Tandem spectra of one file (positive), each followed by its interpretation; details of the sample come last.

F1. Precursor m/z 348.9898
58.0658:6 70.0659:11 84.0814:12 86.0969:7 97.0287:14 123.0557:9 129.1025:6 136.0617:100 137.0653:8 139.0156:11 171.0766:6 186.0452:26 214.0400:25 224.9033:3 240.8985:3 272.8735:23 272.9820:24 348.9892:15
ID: Fragments with one fitting formula: 136.0617 C5H6N5+, 129.1025 C6H13N2O+, 123.0557 C6H7N2O+, 97.0287 C5H5O2+, 86.0969 C5H12N+, 84.0814 C5H10N+, 58.0658 C3H8N+. Commonly read as 136.0617 (protonated adenine), though other structures fit. Elutes at 1.8 min.

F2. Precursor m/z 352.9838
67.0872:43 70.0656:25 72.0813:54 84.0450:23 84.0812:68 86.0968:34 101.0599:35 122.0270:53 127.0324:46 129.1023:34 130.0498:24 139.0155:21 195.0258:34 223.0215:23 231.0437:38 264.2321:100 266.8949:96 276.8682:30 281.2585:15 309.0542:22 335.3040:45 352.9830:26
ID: Fragments with one fitting formula: 130.0498 C5H8NO3+, 129.1023 C6H13N2O+, 101.0599 C5H9O2+, 86.0968 C5H12N+, 84.0812 C5H10N+, 84.0450 C4H6NO+, 72.0813 C4H10N+, 70.0656 C4H8N+. Commonly read as 86.0968 (leucine or isoleucine immonium), 84.0812 (lysine or pipecolate immonium), 84.0450 (glutamate or glutamine fragment), though other structures fit. Elutes at 1.8 min.

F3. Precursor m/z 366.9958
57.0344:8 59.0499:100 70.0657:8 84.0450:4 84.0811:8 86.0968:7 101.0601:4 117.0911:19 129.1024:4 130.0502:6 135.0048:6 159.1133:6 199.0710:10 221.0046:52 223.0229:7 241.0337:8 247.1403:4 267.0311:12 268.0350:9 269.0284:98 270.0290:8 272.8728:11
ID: Fragments with one fitting formula: 159.1133 C7H15N2O2+, 130.0502 C5H8NO3+, 117.0911 C6H13O2+, 86.0968 C5H12N+, 84.0811 C5H10N+, 70.0657 C4H8N+. Elutes at 1.8 min.

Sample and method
Species: Bathymodiolus brooksi
MS platform: Q Exactive
Preparation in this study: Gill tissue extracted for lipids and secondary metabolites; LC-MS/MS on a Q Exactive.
Material: gill tissue
Data set: Bathymodiolus comp
Tags: metabolomics
Repository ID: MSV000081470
